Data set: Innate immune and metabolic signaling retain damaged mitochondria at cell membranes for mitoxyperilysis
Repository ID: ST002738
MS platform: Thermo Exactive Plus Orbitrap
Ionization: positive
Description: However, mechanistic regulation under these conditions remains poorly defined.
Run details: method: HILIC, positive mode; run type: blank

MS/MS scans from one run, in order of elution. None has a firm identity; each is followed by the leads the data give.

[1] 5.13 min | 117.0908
(57.0338 | 18)
(59.0494 | 1000) = C3H7O+ loss of C3H6O
Result: Ion formula C6H13O2+; adduct and structure open.

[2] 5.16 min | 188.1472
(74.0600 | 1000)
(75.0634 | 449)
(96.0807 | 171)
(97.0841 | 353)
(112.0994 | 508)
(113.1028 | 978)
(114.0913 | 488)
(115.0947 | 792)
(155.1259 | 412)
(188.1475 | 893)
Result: Ion formula C9H19N2O2+; adduct and structure open. What was isolated is the M+1 isotope of that ion.

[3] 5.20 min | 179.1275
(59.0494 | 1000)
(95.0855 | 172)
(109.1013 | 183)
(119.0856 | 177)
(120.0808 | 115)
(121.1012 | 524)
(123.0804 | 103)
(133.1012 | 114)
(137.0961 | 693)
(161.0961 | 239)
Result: Low-mass fragments fit 120.0808 C8H10N+, 59.0494 C3H7O+.

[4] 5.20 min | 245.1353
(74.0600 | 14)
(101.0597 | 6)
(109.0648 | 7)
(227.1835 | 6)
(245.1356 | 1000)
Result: Ion formula C10H22NaO5+; adduct and structure open. This ion alone may not settle the call.

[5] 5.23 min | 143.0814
(55.0545 | 26) = C4H7+ loss of C2H4N2O2
(57.0702 | 42) = C4H9+ loss of C2H2N2O2
(58.0654 | 48) = C3H8N+ loss of C3H3NO2
(59.0494 | 462) = C3H7O+ loss of C3H4N2O
(71.0603 | 17)
(82.0651 | 51) = C5H8N+ loss of CH3NO2
(85.0647 | 16)
(98.0600 | 78) = C5H8NO+ loss of CH3NO
(125.1073 | 57)
(143.0815 | 1000) = C6H11N2O2+ (precursor)
Result: Best ion formula, uncertain: C6H11N2O2+.

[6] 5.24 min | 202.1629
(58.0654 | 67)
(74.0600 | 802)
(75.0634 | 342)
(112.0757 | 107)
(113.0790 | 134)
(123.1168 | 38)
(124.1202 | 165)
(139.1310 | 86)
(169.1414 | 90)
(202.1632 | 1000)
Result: Tentatively N-(1-hydroxy-2,2,6,6-tetramethylpiperidin-4-yl)formamide, CC1(C)CC(NC=O)CC(C)(C)N1O (C10H20N2O2, [M+H]+). What was isolated is the M+1 isotope of that ion.

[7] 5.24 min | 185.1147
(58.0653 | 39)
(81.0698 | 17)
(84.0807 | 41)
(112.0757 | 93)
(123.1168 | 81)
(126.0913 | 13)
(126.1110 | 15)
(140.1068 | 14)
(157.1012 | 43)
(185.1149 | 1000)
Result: Low-mass fragments fit 140.1068 C8H14NO+, 126.0913 C7H12NO+, 112.0757 C6H10NO+.

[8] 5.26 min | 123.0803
(55.0545 | 5) = C4H7+ loss of C4H4O
(67.0544 | 28) = C5H7+ loss of C3H4O
(79.0543 | 6) = C6H7+ loss of C2H4O
(81.0699 | 71) = C6H9+ loss of C2H2O
(82.0526 | 89)
(95.0491 | 8) = C6H7O+ loss of C2H4
(95.0855 | 58) = C7H11+ loss of CO
(123.0805 | 1000) = C8H11O+ (precursor)
Result: Ion formula C8H11O+; adduct and structure open.

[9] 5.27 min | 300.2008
(69.0336 | 26)
(87.0441 | 25)
(89.0597 | 1000) = C4H9O2+
(107.0854 | 16)
(108.0888 | 14)
(133.0859 | 365) = C6H13O3+
(136.0838 | 22)
(177.1122 | 48)
(195.1229 | 15)
(283.1745 | 19)
Result: Likely Hexaethylene glycol, OCCOCCOCCOCCOCCOCCO or a close isomer (C12H26O7, [M+NH4]+). Class: Organooxygen compounds.
Chance of each structure for C12H26O7 [M+NH4]+: 0.44 Hexaethylene glycol, OCCOCCOCCOCCOCCOCCO; 0.56 other

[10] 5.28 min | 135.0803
(79.0542 | 23)
(91.0542 | 75) = C7H7+ loss of C2H4O
(105.0699 | 90) = C8H9+ loss of CH2O
(107.0855 | 1000) = C8H11+ loss of CO
(109.0648 | 39)
(119.0604 | 48)
(135.0804 | 150) = C9H11O+ (precursor)
Result: C9H11O+; most likely C9H10O as [M+H]+. No structure assigned. Class: Benzene and substituted derivatives.
Chance of each structure for C9H10O [M+H]+: 0.15 3,4-Dimethylbenzaldehyde, Cc1ccc(C=O)cc1C; 0.07 2,4-Dimethylbenzaldehyde, Cc1ccc(C=O)c(C)c1; 0.04 3,5-Dimethylbenzaldehyde, Cc1cc(C)cc(C=O)c1; 0.74 other

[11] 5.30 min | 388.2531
(73.0648 | 11)
(87.0441 | 40)
(89.0597 | 1000) = C4H9O2+
(102.0914 | 11)
(133.0860 | 347) = C6H13O3+
(177.1122 | 45) = C8H17O4+
Result: Tentatively Octaethylene glycol, OCCOCCOCCOCCOCCOCCOCCOCCO (C16H34O9, [M+NH4]+). Class: Organooxygen compounds.
Chance of each structure for C16H34O9 [M+NH4]+: 0.65 Octaethylene glycol, OCCOCCOCCOCCOCCOCCOCCOCCO; 0.35 other

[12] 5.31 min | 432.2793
(87.0441 | 46) = C4H7O2+
(89.0597 | 1000) = C4H9O2+ (piece *CCOCCO)
(133.0859 | 375) = C6H13O3+ (piece *CCOCCOCCO)
(177.1121 | 46) = C8H17O4+ (piece *CCOCCOCCOCCO)
Result: Likely Nonaethylene glycol, OCCOCCOCCOCCOCCOCCOCCOCCOCCO (C18H38O10, [M+NH4]+). Class: Organooxygen compounds.
Chance of each structure for C18H38O10 [M+NH4]+: 0.87 Nonaethylene glycol, OCCOCCOCCOCCOCCOCCOCCOCCOCCO; 0.13 other

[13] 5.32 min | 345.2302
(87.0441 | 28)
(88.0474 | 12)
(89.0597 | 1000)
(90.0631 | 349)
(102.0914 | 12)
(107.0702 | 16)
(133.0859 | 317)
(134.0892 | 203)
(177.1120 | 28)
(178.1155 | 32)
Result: Likely heptaethylene glycol, OCCOCCOCCOCCOCCOCCOCCO (C14H30O8, [M+NH4]+). Class: Organooxygen compounds. What was isolated is the M+1 isotope of that ion.

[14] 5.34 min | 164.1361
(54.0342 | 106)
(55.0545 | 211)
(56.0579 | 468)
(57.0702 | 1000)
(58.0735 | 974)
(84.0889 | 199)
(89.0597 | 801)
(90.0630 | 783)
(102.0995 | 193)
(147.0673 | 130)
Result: Unknown.

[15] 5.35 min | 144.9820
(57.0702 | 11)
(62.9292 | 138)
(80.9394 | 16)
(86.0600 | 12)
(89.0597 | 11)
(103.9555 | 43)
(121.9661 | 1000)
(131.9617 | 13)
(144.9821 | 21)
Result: Likely inorganic or metal-containing ion. This scan alone may not settle the call.

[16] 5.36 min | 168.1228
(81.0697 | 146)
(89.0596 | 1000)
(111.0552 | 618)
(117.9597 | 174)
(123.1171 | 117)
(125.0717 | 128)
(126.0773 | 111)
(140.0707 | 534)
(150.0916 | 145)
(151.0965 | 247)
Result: Ion formula C6H18NO4+; adduct and structure open. This ion alone may not settle the call.

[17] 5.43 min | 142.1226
(55.0546 | 511) = C4H7+ loss of C4H9NO
(57.0702 | 1000) = C4H9+ loss of C4H7NO
(60.0446 | 163) = C2H6NO+ loss of C6H10
(83.0491 | 144) = C5H7O+ loss of C3H9N
(83.0854 | 158) = C6H11+ loss of C2H5NO
(100.0505 | 365)
(100.0869 | 287)
(114.0913 | 91) = C6H12NO+ loss of C2H4
(118.9673 | 154)
(142.1227 | 250) = C8H16NO+ (precursor)
Result: Best ion formula, uncertain: C8H16NO+.

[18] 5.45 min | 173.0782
(59.0493 | 22) = C3H7O+
(101.0595 | 6) = C5H9O2+ loss of CH5NaO2
(145.1011 | 9)
(155.0704 | 9)
(173.0784 | 1000) = C6H14NaO4+ (precursor)
Result: Best ion formula, uncertain: C6H14NaO4+. This ion alone may not settle the call.

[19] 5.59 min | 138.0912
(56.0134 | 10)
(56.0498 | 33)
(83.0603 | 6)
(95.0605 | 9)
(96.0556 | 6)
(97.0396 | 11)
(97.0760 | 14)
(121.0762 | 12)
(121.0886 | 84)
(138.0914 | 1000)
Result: Formula candidates: C8H12NO+ 0.59. Assuming C8H12NO+: peaks explained: 56.0498 C3H6N+, 56.0134 C2H2NO+.

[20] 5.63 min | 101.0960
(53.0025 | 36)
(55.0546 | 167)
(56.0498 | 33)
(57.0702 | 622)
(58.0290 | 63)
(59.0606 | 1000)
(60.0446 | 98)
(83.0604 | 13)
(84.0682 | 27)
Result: Best ion formula, uncertain: C6H13O+. The call may need more than this one scan. The spectrum may be mixed.

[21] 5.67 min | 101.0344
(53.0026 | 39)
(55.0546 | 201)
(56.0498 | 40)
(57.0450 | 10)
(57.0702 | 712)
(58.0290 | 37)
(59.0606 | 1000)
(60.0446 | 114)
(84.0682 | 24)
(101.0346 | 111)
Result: Unassigned. The spectrum may be mixed.

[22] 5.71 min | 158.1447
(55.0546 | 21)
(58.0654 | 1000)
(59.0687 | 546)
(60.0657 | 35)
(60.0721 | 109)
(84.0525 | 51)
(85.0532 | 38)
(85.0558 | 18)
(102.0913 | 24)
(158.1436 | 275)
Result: Likely Triacetonamine, CC1(C)CC(=O)CC(C)(C)N1 (C9H17NO, [M+H]+). What was isolated is the M+2 isotope of that ion.

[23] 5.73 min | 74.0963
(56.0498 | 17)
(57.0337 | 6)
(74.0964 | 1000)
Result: Ion formula C4H12N+; adduct and structure open.

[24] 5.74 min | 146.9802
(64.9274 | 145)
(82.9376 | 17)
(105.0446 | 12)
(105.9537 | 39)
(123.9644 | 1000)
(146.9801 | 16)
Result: Probably not a sample metabolite as such: magnesium adduct ion, MgC2H4N2O2Cl+.

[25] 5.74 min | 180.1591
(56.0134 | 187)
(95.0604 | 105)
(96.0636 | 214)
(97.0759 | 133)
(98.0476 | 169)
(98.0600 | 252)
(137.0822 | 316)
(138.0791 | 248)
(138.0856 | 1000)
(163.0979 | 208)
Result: Unassigned.

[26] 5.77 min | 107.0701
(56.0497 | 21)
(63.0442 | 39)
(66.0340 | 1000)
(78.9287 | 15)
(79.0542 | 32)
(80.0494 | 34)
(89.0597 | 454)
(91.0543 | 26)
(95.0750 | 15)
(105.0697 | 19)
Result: Ion formula C4H11O3+; adduct and structure open. Much of the strong signal is not assigned to this ion.

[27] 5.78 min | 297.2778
(57.0702 | 689) = C4H9+
(69.0699 | 1000) = C5H9+
(71.0856 | 535) = C5H11+
(81.0699 | 610) = C6H9+
(83.0855 | 918) = C6H11+
(95.0855 | 683) = C7H11+
(97.1012 | 844) = C7H13+
(107.0855 | 452) = C8H11+
(121.1012 | 627) = C9H13+
(135.1168 | 673) = C10H15+
Result: A weak lead: FA 18:1 methyl ester, C19H36O2, [M+H]+.

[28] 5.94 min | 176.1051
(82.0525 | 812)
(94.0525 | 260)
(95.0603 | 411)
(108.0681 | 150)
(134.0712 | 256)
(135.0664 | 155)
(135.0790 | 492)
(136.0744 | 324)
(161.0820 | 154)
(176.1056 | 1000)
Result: Low-mass fragments fit 161.0820 C8H9N4+, 135.0664 C6H7N4+, 134.0712 C7H8N3+.

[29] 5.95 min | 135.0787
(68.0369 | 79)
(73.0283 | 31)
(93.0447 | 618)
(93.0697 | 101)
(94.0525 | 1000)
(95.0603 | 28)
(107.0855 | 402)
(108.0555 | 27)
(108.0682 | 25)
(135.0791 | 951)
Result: Neutral losses: C2H2O to 93.0697. Low-mass fragments fit 107.0855 C8H11+, 93.0697 C7H9+, 93.0447 C5H5N2+.

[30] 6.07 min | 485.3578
(84.0807 | 55) = C5H10N+
(128.1069 | 19)
(169.0971 | 15)
(184.1696 | 1000) = C11H22NO+
(227.1387 | 17)
(245.1491 | 34)
(285.1803 | 40) = C14H25N2O4+
(345.2382 | 30)
(385.2689 | 92) = C20H37N2O5+
(485.3584 | 118) = C26H49N2O6+ (precursor)
Result: Best ion formula, uncertain: C26H49N2O6+.
Chance of each structure for C26H48N2O6 [M+H]+: 0.16 CC1(C)CC(O)CC(C)(C)N1CCOC(=O)CCC(=O)OCCN1C(C)(C)CC(O)CC1(C)C (in silico); 0.84 other

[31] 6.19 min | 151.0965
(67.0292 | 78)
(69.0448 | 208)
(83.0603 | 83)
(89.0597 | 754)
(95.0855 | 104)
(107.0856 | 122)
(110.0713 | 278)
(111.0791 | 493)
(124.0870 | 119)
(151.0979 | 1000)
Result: Neutral losses: HCN to 124.0870. Low-mass fragments fit 124.0870 C6H10N3+, 110.0713 C5H8N3+, 89.0597 C4H9O2+, 83.0603 C4H7N2+, 69.0448 C3H5N2+, 67.0292 C3H3N2+. Often a marker: 110.0713 (histidine immonium), 89.0597 (polyethylene glycol unit); isomers are possible.

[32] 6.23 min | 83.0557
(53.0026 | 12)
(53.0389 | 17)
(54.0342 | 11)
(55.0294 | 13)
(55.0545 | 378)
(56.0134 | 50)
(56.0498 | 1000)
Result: Unknown. The spectrum may be mixed.

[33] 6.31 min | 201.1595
(56.0498 | 22)
(58.0654 | 61) = C3H8N+
(74.0600 | 1000) = C3H8NO+
(100.0757 | 23)
(112.0757 | 218) = C6H10NO+ loss of C4H11NO
(123.1168 | 170) = C9H15+ loss of CH6N2O2
(138.1278 | 103) = C9H16N+ loss of CH5NO2
(156.1385 | 38)
(168.1383 | 77)
(201.1598 | 956) = C10H21N2O2+ (precursor)
Result: Tentatively N-(1-hydroxy-2,2,6,6-tetramethylpiperidin-4-yl)formamide, CC1(C)CC(NC=O)CC(C)(C)N1O or a related isomer (C10H20N2O2, [M+H]+).
Chance of each structure for C10H20N2O2 [M+H]+: 0.44 N-(1-hydroxy-2,2,6,6-tetramethylpiperidin-4-yl)formamide, CC1(C)CC(NC=O)CC(C)(C)N1O; 0.56 other

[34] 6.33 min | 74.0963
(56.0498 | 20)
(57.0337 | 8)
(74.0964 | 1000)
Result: Ion formula C4H12N+; adduct and structure open.
